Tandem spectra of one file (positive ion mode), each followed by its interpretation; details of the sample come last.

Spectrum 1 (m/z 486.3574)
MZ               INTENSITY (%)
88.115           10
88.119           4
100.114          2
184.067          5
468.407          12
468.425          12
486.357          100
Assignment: Tentative composition C28H49NNaO4+. This ion alone may not settle the call. It comes off at 4.9 min.

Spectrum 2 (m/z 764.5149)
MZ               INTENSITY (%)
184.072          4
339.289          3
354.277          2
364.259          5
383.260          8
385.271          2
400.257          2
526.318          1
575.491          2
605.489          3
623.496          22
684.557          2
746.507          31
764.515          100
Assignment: Neutral losses: H2O to 746.507, C2H8NO4P to 623.496. It comes off at 4.8 min.

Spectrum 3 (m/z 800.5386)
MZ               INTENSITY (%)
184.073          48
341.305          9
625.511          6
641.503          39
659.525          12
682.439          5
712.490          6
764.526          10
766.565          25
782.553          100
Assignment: Tentative composition C43H79NO10P+. A better scan would help confirm this. It comes off at 4.9 min.

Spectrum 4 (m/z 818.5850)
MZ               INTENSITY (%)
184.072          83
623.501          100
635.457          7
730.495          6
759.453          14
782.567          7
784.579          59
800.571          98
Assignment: A weak lead: PC 36:2;O2, C44H84NO10P, [M+H]+. A better scan would help confirm this. It comes off at 5.0 min.
Fragment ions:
- 782.567: C44H81NO8P+ (2 H2O lost)

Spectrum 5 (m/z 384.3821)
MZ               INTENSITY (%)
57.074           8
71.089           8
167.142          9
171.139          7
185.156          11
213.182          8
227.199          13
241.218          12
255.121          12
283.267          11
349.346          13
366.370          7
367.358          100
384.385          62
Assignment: Composition C24H50NO2+; not identified further. A better scan would help confirm this. It comes off at 4.9 min.
Fragment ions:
- 167.142: C11H19O+
- 171.139: C10H19O2+
- 349.346: C24H45O+ (H2O + NH3 lost)
- 367.358: C24H47O2+ (NH3 lost)
- 384.385: C24H50NO2+ (precursor)

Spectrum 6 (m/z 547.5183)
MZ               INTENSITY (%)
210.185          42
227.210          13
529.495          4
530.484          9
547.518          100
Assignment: Candidate ion formulas, none certain: C35H67N2O2+ 0.77. If C35H67N2O2+: fragment formulas: 227.210 C13H27N2O+, 210.185 C13H24NO+. It comes off at 4.9 min.

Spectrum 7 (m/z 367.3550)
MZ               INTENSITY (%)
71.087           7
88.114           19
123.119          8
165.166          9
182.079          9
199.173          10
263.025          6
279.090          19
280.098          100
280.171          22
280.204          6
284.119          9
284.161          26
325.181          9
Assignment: Tentative composition C24H47O2+. This ion alone may not settle the call. It comes off at 4.9 min.

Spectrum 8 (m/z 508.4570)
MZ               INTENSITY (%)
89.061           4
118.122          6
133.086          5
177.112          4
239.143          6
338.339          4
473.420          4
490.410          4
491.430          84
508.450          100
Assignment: Neutral losses: NH3 to 491.430. Candidate ion formulas, none certain: C32H59N3Na+ 0.68. Top candidate: [M+Na]+ of C32H59N3. It comes off at 4.5 min.

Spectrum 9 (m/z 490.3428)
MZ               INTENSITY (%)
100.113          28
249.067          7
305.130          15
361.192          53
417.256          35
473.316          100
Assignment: Tentative composition C29H49NO3P+. It comes off at 4.6 min.
Fragment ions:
- 249.067: C13H14O3P+
- 305.130: C17H22O3P+
- 361.192: C21H30O3P+
- 417.256: C25H38O3P+ (C4H11N lost)
- 473.316: C29H46O3P+ (NH3 lost)

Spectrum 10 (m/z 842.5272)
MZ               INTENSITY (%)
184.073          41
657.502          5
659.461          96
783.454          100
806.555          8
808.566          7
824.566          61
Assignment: C46H78NNaO9P+; most likely C46H78NO9P as [M+Na]+. No structure assigned. It comes off at 4.4 min.
Fragment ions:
- 783.454: C43H69NaO9P+ (C3H9N lost)

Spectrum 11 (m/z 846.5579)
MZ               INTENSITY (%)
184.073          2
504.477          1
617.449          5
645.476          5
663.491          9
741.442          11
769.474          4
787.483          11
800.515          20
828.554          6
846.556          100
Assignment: Likely the lipid PC 38:5;O (C46H82NO9P, [M+Na]+). It comes off at 4.8 min.
Fragment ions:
- 787.483: C43H73NaO9P+ (C3H9N lost)
- 800.515: C44H76NNaO8P+ (C2H6O lost)
- 828.554: C46H80NNaO8P+ (H2O lost)
- 846.556: C46H82NNaO9P+ (precursor)

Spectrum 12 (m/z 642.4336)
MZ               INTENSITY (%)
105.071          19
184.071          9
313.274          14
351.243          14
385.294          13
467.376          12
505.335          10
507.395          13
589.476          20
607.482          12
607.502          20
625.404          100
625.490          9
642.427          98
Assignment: Fragments with one fitting formula: 105.071 C8H9+. It comes off at 4.9 min.

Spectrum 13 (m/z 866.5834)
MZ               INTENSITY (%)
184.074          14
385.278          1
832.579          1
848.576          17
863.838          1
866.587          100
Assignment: Likely the lipid PC 40:6;O2 (C48H84NO10P, [M+H]+). It comes off at 4.4 min.
Fragment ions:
- 848.576: C48H83NO9P+ (H2O lost)
- 866.587: C48H85NO10P+ (precursor)

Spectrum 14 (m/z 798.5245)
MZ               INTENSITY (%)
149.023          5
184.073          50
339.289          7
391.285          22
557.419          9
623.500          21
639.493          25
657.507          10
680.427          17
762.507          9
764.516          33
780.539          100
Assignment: Tentative composition C43H77NO10P+. It comes off at 4.7 min.

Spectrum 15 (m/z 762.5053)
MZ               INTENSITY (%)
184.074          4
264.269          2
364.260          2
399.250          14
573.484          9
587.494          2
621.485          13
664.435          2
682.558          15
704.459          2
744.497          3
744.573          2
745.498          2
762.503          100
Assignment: Tentative composition C43H73NO8P+. It comes off at 4.9 min.

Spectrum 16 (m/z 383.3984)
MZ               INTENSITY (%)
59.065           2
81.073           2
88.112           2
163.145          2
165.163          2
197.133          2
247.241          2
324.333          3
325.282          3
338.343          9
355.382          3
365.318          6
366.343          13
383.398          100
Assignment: Tentative composition C24H51N2O+. A better scan would help confirm this. It comes off at 4.5 min.

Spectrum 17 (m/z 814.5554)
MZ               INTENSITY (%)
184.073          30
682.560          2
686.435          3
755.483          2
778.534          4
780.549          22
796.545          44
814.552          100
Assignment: Tentative composition C44H81NO10P+. It comes off at 4.7 min.
Fragment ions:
- 682.560: C40H76NO7+
- 686.435: C36H65NO9P+
- 755.483: C41H72O10P+ (C3H9N lost)
- 778.534: C44H77NO8P+ (2 H2O lost)
- 796.545: C44H79NO9P+ (H2O lost)
- 814.552: C44H81NO10P+ (precursor)

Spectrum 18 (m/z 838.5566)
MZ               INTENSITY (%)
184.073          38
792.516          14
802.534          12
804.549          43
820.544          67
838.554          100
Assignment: A weak lead: PC 38:6;O2, C46H80NO10P, [M+H]+. It comes off at 4.4 min.
Fragment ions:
- 792.516: C44H75NO9P+ (C2H6O lost)
- 802.534: C46H77NO8P+ (2 H2O lost)
- 820.544: C46H79NO9P+ (H2O lost)
- 838.554: C46H81NO10P+ (precursor)

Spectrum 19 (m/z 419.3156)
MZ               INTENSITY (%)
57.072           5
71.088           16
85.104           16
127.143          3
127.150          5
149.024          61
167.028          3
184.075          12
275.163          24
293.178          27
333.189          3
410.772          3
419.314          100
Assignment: Tentative composition C26H43O4+. This ion alone may not settle the call. It comes off at 4.7 min.
Fragment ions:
- 149.024: C8H5O3+
- 275.163: C17H23O3+
- 419.314: C26H43O4+ (precursor)

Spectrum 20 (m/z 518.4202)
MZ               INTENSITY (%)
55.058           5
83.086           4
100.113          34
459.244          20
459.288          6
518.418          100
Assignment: Fragments with one fitting formula: 100.113 C6H14N+, 83.086 C6H11+. It comes off at 4.8 min.

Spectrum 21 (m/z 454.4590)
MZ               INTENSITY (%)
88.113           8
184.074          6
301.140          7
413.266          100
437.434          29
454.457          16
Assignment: Tentative composition C29H60NO2+. Much of the strong signal is not assigned to this ion. It comes off at 4.9 min.

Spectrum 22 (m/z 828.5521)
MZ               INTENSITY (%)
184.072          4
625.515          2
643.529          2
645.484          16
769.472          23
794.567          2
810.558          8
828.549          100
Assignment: Tentative composition C41H81NO13P+. The selected precursor is its M+2 isotope peak. It comes off at 4.9 min.

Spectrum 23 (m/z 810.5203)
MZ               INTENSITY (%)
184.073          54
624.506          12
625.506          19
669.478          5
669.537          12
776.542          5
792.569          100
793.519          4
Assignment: Tentative composition C44H75NO10P+. The selected precursor is its M+2 isotope peak. It comes off at 4.9 min.

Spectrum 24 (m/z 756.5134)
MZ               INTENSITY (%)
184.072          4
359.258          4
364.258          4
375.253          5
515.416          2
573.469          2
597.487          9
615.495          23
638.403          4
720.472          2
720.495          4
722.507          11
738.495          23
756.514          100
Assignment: Tentative composition C41H75NO9P+. It comes off at 4.8 min.
Fragment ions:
- 359.258: C23H35O3+
- 375.253: C23H35O4+
- 615.495: C39H67O5+
- 720.495: C41H71NO7P+ (2 H2O lost)
- 756.514: C41H75NO9P+ (precursor)

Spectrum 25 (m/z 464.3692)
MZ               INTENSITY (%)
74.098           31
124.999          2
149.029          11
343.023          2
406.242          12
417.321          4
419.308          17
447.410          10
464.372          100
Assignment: Tentative composition C28H50NO4+. A better scan would help confirm this. It comes off at 4.8 min.

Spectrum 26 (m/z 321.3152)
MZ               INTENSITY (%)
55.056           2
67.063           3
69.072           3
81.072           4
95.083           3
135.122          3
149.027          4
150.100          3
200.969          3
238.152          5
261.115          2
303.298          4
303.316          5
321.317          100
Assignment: Tentative composition C22H41O+. A better scan would help confirm this. It comes off at 4.5 min.

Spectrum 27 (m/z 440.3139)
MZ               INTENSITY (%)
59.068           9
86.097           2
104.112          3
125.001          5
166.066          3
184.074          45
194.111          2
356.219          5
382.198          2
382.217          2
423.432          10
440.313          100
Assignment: Candidate ion formulas, none certain: C21H47NO6P+ 0.10. It comes off at 4.7 min.

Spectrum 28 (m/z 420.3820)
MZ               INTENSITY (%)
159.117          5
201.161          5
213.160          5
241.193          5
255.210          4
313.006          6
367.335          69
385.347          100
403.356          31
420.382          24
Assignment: [M+NH4]+ of C27H46O2; a weak lead is CC(C)CCCC(C)C1CCC2C3CC4OC45CC(O)CCC5(C)C3CCC12C or something close to it. It comes off at 4.5 min.
Candidates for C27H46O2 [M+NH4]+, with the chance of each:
- 7alpha-Hydroxycholesterol, CC(C)CCCC(C)C1CCC2C3C(O)C=C4CC(O)CCC4(C)C3CCC12C: 30%
- CC(C)CCCC(C)C1CCC2C3CC4OC45CC(O)CCC5(C)C3CCC12C: 16%
- 5Alpha-Cholestan-3Beta-Ol-6-One, CC(C)CCCC(C)C1CCC2C3CC(=O)C4CC(O)CCC4(C)C3CCC12C: 15%
- 4beta-hydroxy-cholesterol (LMST01010014), CC(C)CCCC(C)C1CCC2C3CC=C4C(O)C(O)CCC4(C)C3CCC12C: 8%
- astropectenol D, CC(C)CCCC(C)C1CCC2C3=CCC4CC(O)CCC4(C)C3(O)CCC21C: 3%
- something else: 28%
Fragment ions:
- 159.117: C12H15+
- 367.335: C27H43+ (2 H2O + NH3 lost)
- 385.347: C27H45O+ (H2O + NH3 lost)
- 403.356: C27H47O2+ (NH3 lost)
- 420.382: C27H50NO2+ (precursor)

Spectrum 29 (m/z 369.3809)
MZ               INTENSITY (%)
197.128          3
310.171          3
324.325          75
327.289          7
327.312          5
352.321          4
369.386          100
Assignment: Neutral losses: C2H7N to 324.325. Candidate ion formulas, none certain: C23H49N2O+ 0.13. It comes off at 4.5 min.

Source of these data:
Species: Mus musculus
Genotype: db/m
Health: control
Material: kidney
Enos background: +/+
Project: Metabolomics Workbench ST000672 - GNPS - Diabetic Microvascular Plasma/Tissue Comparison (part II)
